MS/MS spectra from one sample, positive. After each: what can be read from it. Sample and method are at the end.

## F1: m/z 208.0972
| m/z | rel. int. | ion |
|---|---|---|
| 120.0807 | 999 | C8H10N+ |
| 166.0858 | 276 | C9H12NO2+ |
| 162.0910 | 109 | C10H12NO+ |
| 136.0754 | 25 |  |
What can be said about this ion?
[M+H]+ of C11H13NO3; best candidate, uncertain: N-acetylphenylalanine, CC(=O)NC(Cc1ccccc1)C(=O)O. Class: Carboxylic acids and derivatives. Retention 55.2 min.
Chance of each structure for C11H13NO3 [M+H]+: N-acetylphenylalanine, CC(=O)NC(Cc1ccccc1)C(=O)O (0.61) | not listed (0.39)

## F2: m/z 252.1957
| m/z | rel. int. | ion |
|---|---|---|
| 211.1434 | 999 |  |
| 86.0969 | 564 | C5H12N+ |
| 235.1688 | 229 | C15H23O2+ |
| 234.1853 | 122 | C15H24NO+ |
| 189.1632 | 116 | C14H21+ |
| 98.0601 | 111 | C5H8NO+ |
| 252.1964 | 105 | C15H26NO2+ (precursor) |
| 95.0859 | 66 | C7H11+ |
| 217.1580 | 65 | C15H21O+ |
| 207.1745 | 65 | C14H23O+ |
| 133.1011 | 61 | C10H13+ |
| 108.0449 | 60 | C6H6NO+ |
| 206.1900 | 60 | C14H24N+ |
| 81.0706 | 55 | C6H9+ |
What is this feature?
Ion formula C15H26NO2+; adduct and structure open. Retention 55.2 min.

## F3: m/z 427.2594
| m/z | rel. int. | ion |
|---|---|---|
| 175.0860 | 999 | C10H11N2O+ |
| 427.2578 | 226 | C25H35N2O4+ (precursor) |
| 399.2621 | 112 | C24H35N2O3+ |
| 95.0857 | 79 | C7H11+ |
| 109.1013 | 60 | C8H13+ |
| 203.0809 | 49 | C11H11N2O2+ |
| 197.1890 | 43 | C13H25O+ |
| 97.1014 | 42 | C7H13+ |
| 83.0860 | 42 | C6H11+ |
| 367.2372 | 38 |  |
| 123.1162 | 32 |  |
| 395.2309 | 30 |  |
| 81.0703 | 25 |  |
| 179.1790 | 25 |  |
What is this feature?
C25H35N2O4+; most likely C25H34N2O4 as [M+H]+. No structure assigned. This scan alone may not settle the call. Retention 55.2 min.
Chance of each structure for C25H34N2O4 [M+H]+: CCCCCCCCCCCC1=C(O)C(=O)C=C(Nc2ccc(NC(C)=O)cc2)C1=O (0.29) | not listed (0.71)

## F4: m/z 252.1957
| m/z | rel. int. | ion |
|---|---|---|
| 211.1434 | 999 |  |
| 86.0968 | 740 | C5H12N+ |
| 235.1678 | 239 | C15H23O2+ |
| 252.1949 | 173 | C15H26NO2+ (precursor) |
| 234.1839 | 147 | C15H24NO+ |
| 189.1633 | 142 | C14H21+ |
| 98.0606 | 129 | C5H8NO+ |
| 133.1007 | 86 | C10H13+ |
| 207.1736 | 76 | C14H23O+ |
| 95.0859 | 65 | C7H11+ |
| 206.1902 | 62 | C14H24N+ |
| 217.1573 | 53 | C15H21O+ |
| 70.0658 | 51 | C4H8N+ |
| 224.2002 | 44 | C14H26NO+ |
Which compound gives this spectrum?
Ion formula C15H26NO2+; adduct and structure open. Retention 55.2 min.

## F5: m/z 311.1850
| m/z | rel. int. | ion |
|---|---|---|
| 209.1164 | 999 | C12H17O3+ |
| 237.1112 | 680 | C13H17O4+ |
| 229.1581 | 164 | C16H21O+ |
| 57.0707 | 154 | C4H9+ |
| 149.0955 | 148 | C10H13O+ |
| 255.1217 | 117 | C13H19O5+ |
| 201.1621 | 103 | C15H21+ |
| 275.1625 | 97 | C17H23O3+ |
| 181.0488 | 79 | C9H9O4+ |
| 130.0855 | 75 |  |
| 247.1698 | 72 | C16H23O2+ |
| 135.1160 | 65 | C10H15+ |
| 191.1064 | 62 | C12H15O2+ |
| 191.1420 | 53 | C13H19O+ |
What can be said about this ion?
C17H27O5+; most likely C17H26O5 as [M+H]+. No structure assigned. Retention 55.2 min.

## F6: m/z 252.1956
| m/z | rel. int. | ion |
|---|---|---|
| 211.1434 | 999 |  |
| 86.0968 | 592 | C5H12N+ |
| 235.1687 | 260 | C15H23O2+ |
| 234.1850 | 159 | C15H24NO+ |
| 252.1946 | 135 | C15H26NO2+ (precursor) |
| 189.1635 | 124 | C14H21+ |
| 98.0602 | 103 | C5H8NO+ |
| 207.1740 | 92 | C14H23O+ |
| 133.1009 | 62 | C10H13+ |
| 217.1586 | 62 | C15H21O+ |
| 93.0704 | 58 | C7H9+ |
| 95.0859 | 54 | C7H11+ |
| 108.0444 | 54 | C6H6NO+ |
| 81.0703 | 53 | C6H9+ |
Best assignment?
Ion formula C15H26NO2+; adduct and structure open. Retention 55.2 min.

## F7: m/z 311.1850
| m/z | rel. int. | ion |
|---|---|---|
| 209.1165 | 999 | C12H17O3+ |
| 237.1112 | 785 | C13H17O4+ |
| 57.0707 | 294 | C4H9+ |
| 229.1579 | 233 | C16H21O+ |
| 149.0955 | 141 | C10H13O+ |
| 275.1628 | 115 | C17H23O3+ |
| 247.1687 | 81 | C16H23O2+ |
| 91.8981 | 59 |  |
| 169.1456 | 57 |  |
| 78.1115 | 50 |  |
What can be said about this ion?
Ion formula probably C17H27O5+. Retention 55.2 min.

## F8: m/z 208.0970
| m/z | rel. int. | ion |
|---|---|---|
| 120.0806 | 999 | C8H10N+ |
| 166.0857 | 308 | C9H12NO2+ |
| 162.0906 | 113 | C10H12NO+ |
| 84.9602 | 27 |  |
| 103.0543 | 25 |  |
Best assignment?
[M+H]+ of C11H13NO3; best candidate, uncertain: N-acetylphenylalanine, CC(=O)NC(Cc1ccccc1)C(=O)O. Class: Carboxylic acids and derivatives. Retention 55.2 min.
Chance of each structure for C11H13NO3 [M+H]+: N-acetylphenylalanine, CC(=O)NC(Cc1ccccc1)C(=O)O (0.61) | not listed (0.39)

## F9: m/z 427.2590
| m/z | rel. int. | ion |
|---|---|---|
| 175.0860 | 999 | C10H11N2O+ |
| 427.2584 | 250 | C25H35N2O4+ (precursor) |
| 399.2621 | 115 | C24H35N2O3+ |
| 95.0859 | 95 | C7H11+ |
| 109.1012 | 54 | C8H13+ |
| 203.0808 | 50 | C11H11N2O2+ |
| 81.0703 | 50 | C6H9+ |
| 83.0860 | 40 | C6H11+ |
| 123.1166 | 39 |  |
| 395.2300 | 36 |  |
| 367.2376 | 34 |  |
| 197.1900 | 33 |  |
| 179.1789 | 27 |  |
| 409.2379 | 26 |  |
What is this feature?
Ion formula probably C25H35N2O4+. This scan alone may not settle the call. Retention 55.2 min.
Chance of each structure for C25H34N2O4 [M+H]+: CCCCCCCCCCCC1=C(O)C(=O)C=C(Nc2ccc(NC(C)=O)cc2)C1=O (0.26) | not listed (0.74)

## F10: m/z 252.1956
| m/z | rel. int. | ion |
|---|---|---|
| 211.1433 | 999 |  |
| 86.0968 | 590 | C5H12N+ |
| 235.1681 | 290 | C15H23O2+ |
| 234.1848 | 207 | C15H24NO+ |
| 252.1943 | 195 | C15H26NO2+ (precursor) |
| 189.1631 | 145 | C14H21+ |
| 98.0602 | 106 | C5H8NO+ |
| 108.0446 | 80 | C6H6NO+ |
| 109.1015 | 78 | C8H13+ |
| 217.1584 | 78 | C15H21O+ |
| 95.0855 | 74 | C7H11+ |
| 207.1740 | 71 | C14H23O+ |
| 81.0702 | 50 | C6H9+ |
| 206.1907 | 47 | C14H24N+ |
Annotation?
Ion formula C15H26NO2+; adduct and structure open. Retention 55.2 min.

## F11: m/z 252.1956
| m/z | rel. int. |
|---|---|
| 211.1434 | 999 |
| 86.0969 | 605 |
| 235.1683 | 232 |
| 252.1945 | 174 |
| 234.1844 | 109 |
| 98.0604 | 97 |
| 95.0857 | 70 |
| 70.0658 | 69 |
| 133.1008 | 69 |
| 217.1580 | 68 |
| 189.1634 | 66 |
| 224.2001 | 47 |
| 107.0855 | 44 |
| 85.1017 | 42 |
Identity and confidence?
Ion formula C15H26NO2+; adduct and structure open. Retention 55.3 min.

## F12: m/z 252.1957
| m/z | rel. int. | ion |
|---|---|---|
| 211.1433 | 999 |  |
| 86.0968 | 587 | C5H12N+ |
| 235.1680 | 270 | C15H23O2+ |
| 252.1945 | 194 | C15H26NO2+ (precursor) |
| 207.1741 | 116 | C14H23O+ |
| 98.0602 | 111 | C5H8NO+ |
| 133.1006 | 100 | C10H13+ |
| 189.1630 | 98 | C14H21+ |
| 234.1839 | 96 | C15H24NO+ |
| 95.0857 | 94 | C7H11+ |
| 217.1577 | 88 | C15H21O+ |
| 70.0658 | 63 | C4H8N+ |
| 108.0443 | 52 | C6H6NO+ |
| 81.0705 | 51 | C6H9+ |
Identity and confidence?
Ion formula C15H26NO2+; adduct and structure open. Retention 55.3 min.

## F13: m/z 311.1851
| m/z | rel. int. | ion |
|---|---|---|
| 209.1165 | 999 | C12H17O3+ |
| 237.1111 | 964 | C13H17O4+ |
| 57.0707 | 220 | C4H9+ |
| 229.1580 | 200 | C16H21O+ |
| 149.0954 | 134 | C10H13O+ |
| 247.1678 | 126 | C16H23O2+ |
| 255.1223 | 100 | C13H19O5+ |
| 275.1637 | 93 | C17H23O3+ |
| 201.1624 | 82 | C15H21+ |
| 257.1530 | 76 | C17H21O2+ |
| 181.0482 | 68 | C9H9O4+ |
| 114.8571 | 64 |  |
| 219.1012 | 62 |  |
| 197.8784 | 51 |  |
Which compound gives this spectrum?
C17H27O5+; most likely C17H26O5 as [M+H]+. No structure assigned. Retention 55.3 min.

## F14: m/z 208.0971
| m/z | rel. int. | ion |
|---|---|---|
| 120.0807 | 999 | C8H10N+ |
| 166.0858 | 291 | C9H12NO2+ |
| 162.0907 | 140 | C10H12NO+ |
| 84.9599 | 31 |  |
| 153.0848 | 21 |  |
Annotation?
[M+H]+ of C11H13NO3; best candidate, uncertain: N-acetylphenylalanine, CC(=O)NC(Cc1ccccc1)C(=O)O. Class: Carboxylic acids and derivatives. Retention 55.3 min.
Chance of each structure for C11H13NO3 [M+H]+: N-acetylphenylalanine, CC(=O)NC(Cc1ccccc1)C(=O)O (0.61) | not listed (0.39)

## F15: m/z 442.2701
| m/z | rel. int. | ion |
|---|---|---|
| 340.2373 | 999 | C21H30N3O+ |
| 318.2063 | 171 | C19H28NO3+ |
| 442.2665 | 117 | C25H36N3O4+ (precursor) |
| 322.2291 | 42 |  |
| 297.9936 | 38 |  |
| 229.7465 | 35 |  |
| 138.0073 | 35 |  |
| 172.7851 | 33 |  |
| 52.0205 | 30 |  |
Annotation?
Ion formula probably C25H36N3O4+. Retention 55.3 min.
Chance of each structure for C25H35N3O4 [M+H]+: CCn1nc(C)c(C=NC)c1C(OC(C)OC(=O)OC)=C(C)c1ccc(C(C)(C)C)cc1 (0.13) | not listed (0.87)

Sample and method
Organism: Streptomyces coelicolor
Mass spectrometer: Diones UltiMate 3000
Preparation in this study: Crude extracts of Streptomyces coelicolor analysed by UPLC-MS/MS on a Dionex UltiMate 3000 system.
Dataset: Streptomyces data August 2019
